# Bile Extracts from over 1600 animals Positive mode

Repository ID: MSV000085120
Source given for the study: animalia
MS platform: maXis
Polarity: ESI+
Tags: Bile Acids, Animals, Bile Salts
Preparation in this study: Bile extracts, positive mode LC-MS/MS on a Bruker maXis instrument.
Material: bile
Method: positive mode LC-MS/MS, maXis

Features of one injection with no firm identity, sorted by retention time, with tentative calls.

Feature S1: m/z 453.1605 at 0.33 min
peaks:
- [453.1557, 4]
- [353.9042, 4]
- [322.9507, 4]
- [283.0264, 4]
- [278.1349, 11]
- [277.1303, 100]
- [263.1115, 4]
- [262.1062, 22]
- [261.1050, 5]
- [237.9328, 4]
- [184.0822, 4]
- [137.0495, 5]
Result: Likely formula C19H24N4O9 ([M+H]+, ion C19H25N4O9+). Class: Organooxygen compounds. (p = 0.90).
Assigned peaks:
184.0822 C5H14NO6+
277.1303 C13H17N4O3+

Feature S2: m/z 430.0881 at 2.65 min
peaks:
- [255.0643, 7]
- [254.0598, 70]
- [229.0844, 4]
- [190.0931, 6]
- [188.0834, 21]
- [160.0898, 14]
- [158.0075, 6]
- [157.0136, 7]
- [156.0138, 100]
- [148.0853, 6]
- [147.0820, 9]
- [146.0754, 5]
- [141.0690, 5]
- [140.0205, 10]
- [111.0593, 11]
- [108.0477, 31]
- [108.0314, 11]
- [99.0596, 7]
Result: [M+H]+ of C16H19N3O9S, probably Cc1cc(N(C2OC(C(=O)O)C(O)C(O)C2O)S(=O)(=O)c2ccc(N)cc2)no1. (p = 0.70).
Assigned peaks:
108.0477 C3H10NOS+
140.0205 C2H6NO6+
146.0754 C5H12N3S+
147.0820 C10H11O+
156.0138 C2H6NO7+
157.0136 C6H5O5+
160.0898 C6H14N3S+
188.0834 C10H10N3O+
254.0598 C10H12N3O3S+ (*N(c1cc(C)on1)S(=O)(=O)c1ccc(N)cc1)
Possible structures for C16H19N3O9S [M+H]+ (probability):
Cc1cc(N(C2OC(C(=O)O)C(O)C(O)C2O)S(=O)(=O)c2ccc(N)cc2)no1, p=0.70
Cc1cc(N(C(=O)C2OC(O)C(O)C(O)C2O)S(=O)(=O)c2ccc(N)cc2)no1, p=0.04
other, p=0.26

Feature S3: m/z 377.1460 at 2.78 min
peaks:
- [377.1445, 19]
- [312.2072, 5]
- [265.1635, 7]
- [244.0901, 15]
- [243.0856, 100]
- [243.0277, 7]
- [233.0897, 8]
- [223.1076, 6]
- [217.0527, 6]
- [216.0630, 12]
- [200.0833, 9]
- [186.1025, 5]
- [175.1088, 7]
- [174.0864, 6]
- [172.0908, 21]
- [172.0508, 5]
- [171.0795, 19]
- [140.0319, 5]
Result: [M+H]+ of C17H20N4O6, probably Riboflavin, Cc1cc2nc3c(=O)[nH]c(=O)nc-3n(CC(O)C(O)C(O)CO)c2cc1C. Class: Pteridines and derivatives. (p = 0.84).
Assigned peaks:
172.0508 C9H6N3O+
175.1088 C7H15N2O3+
186.1025 C11H12N3+
200.0833 C11H10N3O+
216.0630 C7H10N3O5+
223.1076 C11H15N2O3+
233.0897 C7H13N4O5+
377.1445 precursor
Possible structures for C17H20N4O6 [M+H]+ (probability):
Riboflavin, Cc1cc2nc3c(=O)[nH]c(=O)nc-3n(CC(O)C(O)C(O)CO)c2cc1C, p=0.84
Cc1ccc2c(nc3c(=O)[nH]c(=O)nc-3n2CC(O)C(O)C(O)CO)c1C, p=0.04
other, p=0.12

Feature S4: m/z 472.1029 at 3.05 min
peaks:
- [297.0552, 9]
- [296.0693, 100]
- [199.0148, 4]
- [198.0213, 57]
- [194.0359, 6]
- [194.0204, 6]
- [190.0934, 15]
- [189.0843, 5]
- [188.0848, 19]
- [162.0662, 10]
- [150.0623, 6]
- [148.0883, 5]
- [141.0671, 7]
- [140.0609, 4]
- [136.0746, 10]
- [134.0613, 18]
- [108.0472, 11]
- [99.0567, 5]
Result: Likely formula C18H21N3O10S ([M+H]+, ion C18H22N3O10S+). (p = 0.89).
Assigned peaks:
99.0567 C4H7N2O+
108.0472 C3H10NOS+
134.0613 C8H8NO+
141.0671 C6H9N2O2+
148.0883 C8H10N3+
162.0662 C8H8N3O+
188.0848 C7H14N3OS+
194.0204 C7H4N3O4+
198.0213 C8H8NO3S+
Possible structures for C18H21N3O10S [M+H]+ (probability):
CC(=O)Nc1ccc(S(=O)(=O)N(c2cc(C)on2)C2OC(C(=O)O)C(O)C(O)C2O)cc1 (in silico), p=0.18
CC(=O)Nc1ccc(S(=O)(=O)Nc2cc(CC3OC(C(=O)O)C(O)C(O)C3O)on2)cc1 (in silico), p=0.03
other, p=0.79

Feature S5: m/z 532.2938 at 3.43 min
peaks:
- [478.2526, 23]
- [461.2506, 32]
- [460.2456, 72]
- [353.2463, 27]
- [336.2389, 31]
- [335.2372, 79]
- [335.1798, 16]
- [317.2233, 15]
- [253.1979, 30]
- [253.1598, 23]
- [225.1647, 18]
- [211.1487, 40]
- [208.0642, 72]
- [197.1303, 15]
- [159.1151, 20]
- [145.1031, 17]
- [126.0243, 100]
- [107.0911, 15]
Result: Likely formula C26H45NO8S ([M+H]+, ion C26H46NO8S+). Class: Steroids and steroid derivatives. (p = 0.92).
Assigned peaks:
145.1031 C11H13+
208.0642 C7H14NO4S+
211.1487 C16H19+
225.1647 C17H21+
253.1598 C18H21O+
335.2372 C24H31O+
353.2463 C24H33O2+
478.2526 C22H40NO8S+ loss of C4H6

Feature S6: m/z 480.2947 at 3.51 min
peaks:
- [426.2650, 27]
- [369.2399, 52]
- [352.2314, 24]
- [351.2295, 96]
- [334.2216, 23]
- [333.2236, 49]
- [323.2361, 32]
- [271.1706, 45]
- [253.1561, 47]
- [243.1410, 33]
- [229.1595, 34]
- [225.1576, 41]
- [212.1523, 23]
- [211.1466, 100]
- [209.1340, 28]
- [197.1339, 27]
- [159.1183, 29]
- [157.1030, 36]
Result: Tentative composition C26H42NO7+. (p = 0.76).
Assigned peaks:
157.1030 C12H13+
159.1183 C12H15+
197.1339 C15H17+
209.1340 C16H17+
229.1595 C16H21O+
243.1410 C16H19O2+
271.1706 C18H23O2+
323.2361 C23H31O+
333.2236 C24H29O+
334.2216 C16H32NO6+
426.2650 C26H36NO4+ loss of 3 H2O

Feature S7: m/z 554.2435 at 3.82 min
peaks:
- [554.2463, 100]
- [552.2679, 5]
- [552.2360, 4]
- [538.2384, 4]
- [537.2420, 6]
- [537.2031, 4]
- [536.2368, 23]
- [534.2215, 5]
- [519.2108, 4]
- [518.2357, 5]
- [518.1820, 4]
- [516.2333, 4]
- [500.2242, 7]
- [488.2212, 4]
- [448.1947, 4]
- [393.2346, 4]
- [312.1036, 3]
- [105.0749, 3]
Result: Mass differences fit H2O to 536.2368, H2O + NH3 to 519.2108.

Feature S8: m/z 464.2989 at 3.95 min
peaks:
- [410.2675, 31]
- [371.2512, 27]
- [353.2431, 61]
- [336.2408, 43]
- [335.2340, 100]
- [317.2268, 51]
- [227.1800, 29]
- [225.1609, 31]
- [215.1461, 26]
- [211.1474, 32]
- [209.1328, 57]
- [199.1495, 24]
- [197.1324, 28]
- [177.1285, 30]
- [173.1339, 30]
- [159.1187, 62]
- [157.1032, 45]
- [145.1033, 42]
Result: Likely formula C26H41NO6 ([M+H]+, ion C26H42NO6+). (p = 0.74).
Assigned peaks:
157.1032 C12H13+
159.1187 C12H15+
173.1339 C13H17+
177.1285 C12H17O+
197.1324 C15H17+
199.1495 C15H19+
209.1328 C16H17+
211.1474 C16H19+
227.1800 C17H23+
317.2268 C24H29+
336.2408 C16H34NO6+

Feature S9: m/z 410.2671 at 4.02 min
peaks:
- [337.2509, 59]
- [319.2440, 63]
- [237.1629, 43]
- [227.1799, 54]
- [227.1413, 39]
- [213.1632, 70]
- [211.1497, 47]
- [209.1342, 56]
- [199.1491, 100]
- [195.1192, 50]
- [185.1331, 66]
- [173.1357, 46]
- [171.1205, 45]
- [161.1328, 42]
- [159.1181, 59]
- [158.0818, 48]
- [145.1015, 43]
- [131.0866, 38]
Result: Tentative composition C26H36NO3+. This scan alone may not settle the call. (p = 0.75).
Assigned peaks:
131.0866 C10H11+
145.1015 C11H13+
158.0818 C7H12NO3+
159.1181 C12H15+
161.1328 C12H17+
185.1331 C14H17+
195.1192 C15H15+
199.1491 C15H19+
209.1342 C16H17+
211.1497 C16H19+
213.1632 C16H21+
227.1799 C17H23+
237.1629 C18H21+
319.2440 C24H31+ loss of C2H5NO3
337.2509 C24H33O+ loss of C2H3NO2

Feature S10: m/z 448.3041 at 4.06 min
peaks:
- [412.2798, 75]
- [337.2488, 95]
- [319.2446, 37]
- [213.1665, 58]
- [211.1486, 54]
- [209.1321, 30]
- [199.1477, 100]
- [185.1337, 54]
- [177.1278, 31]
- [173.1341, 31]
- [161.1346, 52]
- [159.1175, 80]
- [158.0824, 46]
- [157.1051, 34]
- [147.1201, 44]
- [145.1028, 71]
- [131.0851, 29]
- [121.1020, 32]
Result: Likely glycohyocholic acid, CC(CCC(=O)NCC(=O)O)C1CCC2C3C(O)C(O)C4CC(O)CCC4(C)C3CCC12C or a close isomer (C26H43NO6, [M+H-H2O]+). (p = 0.72).
Assigned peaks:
121.1020 C9H13+
131.0851 C10H11+
145.1028 C11H13+
158.0824 C7H12NO3+
159.1175 C12H15+
161.1346 C12H17+
173.1341 C13H17+
177.1278 C12H17O+
185.1337 C14H17+
199.1477 C15H19+
209.1321 C16H17+
211.1486 C16H19+
213.1665 C16H21+
319.2446 C24H31+
Possible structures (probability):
glycohyocholic acid, CC(CCC(=O)NCC(=O)O)C1CCC2C3C(O)C(O)C4CC(O)CCC4(C)C3CCC12C as [M+H-H2O]+, p=0.09
CC(CCC(=O)NCC(=O)O)C1CCC2C3C(O)C=C4CC(O)CCC4(C)C3CCC12C as [M+H]+, p=0.05
other, p=0.86

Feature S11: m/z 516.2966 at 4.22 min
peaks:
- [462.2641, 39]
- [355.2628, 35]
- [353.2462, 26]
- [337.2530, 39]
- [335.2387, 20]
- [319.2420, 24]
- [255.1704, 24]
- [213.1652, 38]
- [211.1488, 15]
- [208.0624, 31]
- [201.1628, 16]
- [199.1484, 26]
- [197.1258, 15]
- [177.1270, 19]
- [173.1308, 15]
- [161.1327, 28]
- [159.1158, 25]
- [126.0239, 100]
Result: Likely formula C26H45NO7S ([M+H]+, ion C26H46NO7S+). (p = 0.92).
Assigned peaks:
126.0239 C2H8NO3S+
161.1327 C12H17+
177.1270 C12H17O+
199.1484 C15H19+
201.1628 C15H21+
208.0624 C10H10NO4+
211.1488 C16H19+
213.1652 C16H21+
319.2420 C24H31+
337.2530 C24H33O+
353.2462 C24H33O2+
355.2628 C24H35O2+
Possible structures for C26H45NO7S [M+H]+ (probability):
taurohyocholic acid, CC(CCC(=O)NCCS(=O)(=O)O)C1CCC2C3C(O)C(O)C4CC(O)CCC4(C)C3CCC12C, p=0.20
CC(CCC(=O)NCCS(=O)(=O)O)C1CCC2C3(O)CCC4CC(O)CCC4(C)C3CC(O)C12C, p=0.06
CC(CCC(=O)NCCS(=O)(=O)O)C1CCC2(O)C3C(O)CC4CC(O)CCC4(C)C3CCC12C, p=0.03
other, p=0.71

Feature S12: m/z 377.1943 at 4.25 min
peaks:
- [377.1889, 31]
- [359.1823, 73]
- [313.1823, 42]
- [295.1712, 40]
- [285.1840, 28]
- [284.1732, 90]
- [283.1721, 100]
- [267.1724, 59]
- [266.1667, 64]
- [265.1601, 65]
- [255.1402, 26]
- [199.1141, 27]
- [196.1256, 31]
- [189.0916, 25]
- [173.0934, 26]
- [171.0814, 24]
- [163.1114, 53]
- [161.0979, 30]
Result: Likely formula C21H28O6 ([M+H]+, ion C21H29O6+). (p = 0.82).
Assigned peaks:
161.0979 C11H13O+
163.1114 C11H15O+
171.0814 C12H11O+
189.0916 C12H13O2+
199.1141 C14H15O+
255.1402 C17H19O2+
265.1601 C19H21O+
283.1721 C19H23O2+ loss of C2H6O4
285.1840 C19H25O2+ loss of C2H4O4
295.1712 C20H23O2+ loss of CH6O4
313.1823 C20H25O3+ loss of CH2O2 + H2O
Possible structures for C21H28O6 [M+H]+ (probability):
CC12CCC(=O)C=C1CCC1C2C(=O)CC2(C)C1CCC2(O)C(=O)C(O)O, p=0.39
6beta-hydroxycortisone, CC12CCC(=O)C=C1C(O)CC1C2C(=O)CC2(C)C1CCC2(O)C(=O)CO, p=0.16
CC12C(=O)CC(=O)C=C1CCC1C2C(O)CC2(C)C1CCC2(O)C(=O)CO, p=0.06
CC12CC(O)C(=O)C=C1CCC1C2C(=O)CC2(C)C1CCC2(O)C(=O)CO, p=0.04
CC12C=CC(=O)CC1CCC1C2C(=O)CC2(C)C1CC(O)C2(O)C(=O)CO, p=0.03
other, p=0.32

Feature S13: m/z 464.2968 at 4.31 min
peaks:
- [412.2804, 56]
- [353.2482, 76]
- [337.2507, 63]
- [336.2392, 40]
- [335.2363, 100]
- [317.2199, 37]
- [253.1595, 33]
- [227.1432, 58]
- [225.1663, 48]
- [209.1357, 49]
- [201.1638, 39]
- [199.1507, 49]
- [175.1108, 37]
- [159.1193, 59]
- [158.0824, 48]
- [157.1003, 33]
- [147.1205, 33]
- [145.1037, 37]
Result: Likely formula C26H41NO6 ([M+H]+, ion C26H42NO6+). Class: Steroids and steroid derivatives. This scan alone may not settle the call. (p = 0.87).
Assigned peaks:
158.0824 C7H12NO3+
199.1507 C15H19+
201.1638 C15H21+
225.1663 C17H21+
227.1432 C16H19O+
253.1595 C18H21O+
335.2363 C24H31O+
353.2482 C24H33O2+
Possible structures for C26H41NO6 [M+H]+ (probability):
7-oxo-glycodeoxycholate, CC(CCC(=O)NCC(=O)O)C1CCC2C3C(=O)CC4CC(O)CCC4(C)C3CC(O)C12C, p=0.44
other, p=0.56

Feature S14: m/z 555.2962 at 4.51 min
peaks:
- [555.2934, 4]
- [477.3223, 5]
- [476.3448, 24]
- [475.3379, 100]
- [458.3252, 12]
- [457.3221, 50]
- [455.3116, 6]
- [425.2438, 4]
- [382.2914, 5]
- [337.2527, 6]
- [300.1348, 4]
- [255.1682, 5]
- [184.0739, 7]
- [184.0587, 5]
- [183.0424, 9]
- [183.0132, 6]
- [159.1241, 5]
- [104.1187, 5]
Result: Likely formula C27H48O8S ([M+Na]+, ion C27H48NaO8S+). Class: Steroids and steroid derivatives. (p = 0.79).
Assigned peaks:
475.3379 C27H48NaO5+ loss of SO3
477.3223 C26H46NaO6+ loss of CH2O2S
555.2934 precursor

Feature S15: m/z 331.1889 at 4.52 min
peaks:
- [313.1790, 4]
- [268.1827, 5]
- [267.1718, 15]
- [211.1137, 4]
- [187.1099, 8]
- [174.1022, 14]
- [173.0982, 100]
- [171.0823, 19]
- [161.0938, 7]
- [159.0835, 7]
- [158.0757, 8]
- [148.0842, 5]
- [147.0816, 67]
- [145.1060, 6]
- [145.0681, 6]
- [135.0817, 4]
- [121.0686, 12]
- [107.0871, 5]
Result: Likely formula C20H26O4 ([M+H]+, ion C20H27O4+). (p = 0.76).
Assigned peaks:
107.0871 C8H11+
135.0817 C9H11O+
147.0816 C10H11O+
171.0823 C12H11O+
173.0982 C12H13O+
211.1137 C15H15O+
313.1790 C20H25O3+ loss of H2O
Possible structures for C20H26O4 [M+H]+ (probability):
CC12C=CC(=O)C=C1CCC1C2C(O)CC2(C)C(C(=O)O)CCC12, p=0.20
COc1ccc2c(c1)CCC1C2CCC2(C)C(O)CC(C(=O)O)C12, p=0.05
other, p=0.75
